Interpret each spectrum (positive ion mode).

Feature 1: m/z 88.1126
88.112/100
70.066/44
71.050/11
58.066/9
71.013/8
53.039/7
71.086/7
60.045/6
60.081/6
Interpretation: Likely formula C5H13N ([M+H]+, ion C5H14N+). Retention time: 5.3 min.

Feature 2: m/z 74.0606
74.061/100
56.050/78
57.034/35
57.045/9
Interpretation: Tentative composition C3H8NO+. Retention time: 5.4 min.
Chance of each structure for C3H7NO [M+H]+: 2-aminoprop-2-en-1-ol, C=C(N)CO (0.15); N-Methylacetamide, CNC(C)=O (0.11); Propanamide, CCC(N)=O (0.09); 3-aminoprop-2-en-1-ol, NC=CCO (0.08); Aminoacetone, CC(=O)CN (0.07); other (0.50)
Assigned peaks: 74.061 C3H8NO+ precursor; 57.034 C3H5O+; 56.050 C3H6N+

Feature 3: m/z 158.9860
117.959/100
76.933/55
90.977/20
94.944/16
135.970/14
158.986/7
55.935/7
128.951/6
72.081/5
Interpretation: Likely inorganic or metal-containing ion. Retention time: 5.4 min.

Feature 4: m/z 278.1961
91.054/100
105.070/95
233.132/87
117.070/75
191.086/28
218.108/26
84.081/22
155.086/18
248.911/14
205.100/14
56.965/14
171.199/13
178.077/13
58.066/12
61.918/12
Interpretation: Small ions: 84.081 C5H10N+. Formula: undetermined. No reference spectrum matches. Retention time: 5.4 min.

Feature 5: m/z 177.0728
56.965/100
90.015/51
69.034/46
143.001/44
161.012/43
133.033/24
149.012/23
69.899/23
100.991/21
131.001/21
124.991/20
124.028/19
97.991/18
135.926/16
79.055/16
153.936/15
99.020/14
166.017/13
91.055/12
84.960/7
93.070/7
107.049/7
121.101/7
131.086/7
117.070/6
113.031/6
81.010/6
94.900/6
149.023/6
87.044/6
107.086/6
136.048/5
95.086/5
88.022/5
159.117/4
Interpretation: Small ions: 131.086 C10H11+, 117.070 C9H9+, 93.070 C7H9+, 91.055 C7H7+, 79.055 C6H7+. Formula: undetermined. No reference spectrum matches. Retention time: 5.4 min.

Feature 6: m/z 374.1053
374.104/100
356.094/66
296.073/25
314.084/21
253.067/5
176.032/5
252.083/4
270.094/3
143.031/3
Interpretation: Likely formula C13H21NO10 ([M+Na]+, ion C13H21NNaO10+). Retention time: 5.4 min.

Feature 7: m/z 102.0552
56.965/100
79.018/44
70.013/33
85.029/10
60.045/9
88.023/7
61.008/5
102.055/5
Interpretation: Tentative composition C4H8NO2+. Much of the strong signal is not assigned to this ion. Retention time: 5.4 min.

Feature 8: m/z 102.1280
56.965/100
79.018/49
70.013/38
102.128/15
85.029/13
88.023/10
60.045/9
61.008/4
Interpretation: Tentative composition C6H16N+. The call may need more than this one scan. Much of the strong signal is not assigned to this ion. Retention time: 5.4 min.

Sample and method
Acquired on: Q Exactive Plus
Study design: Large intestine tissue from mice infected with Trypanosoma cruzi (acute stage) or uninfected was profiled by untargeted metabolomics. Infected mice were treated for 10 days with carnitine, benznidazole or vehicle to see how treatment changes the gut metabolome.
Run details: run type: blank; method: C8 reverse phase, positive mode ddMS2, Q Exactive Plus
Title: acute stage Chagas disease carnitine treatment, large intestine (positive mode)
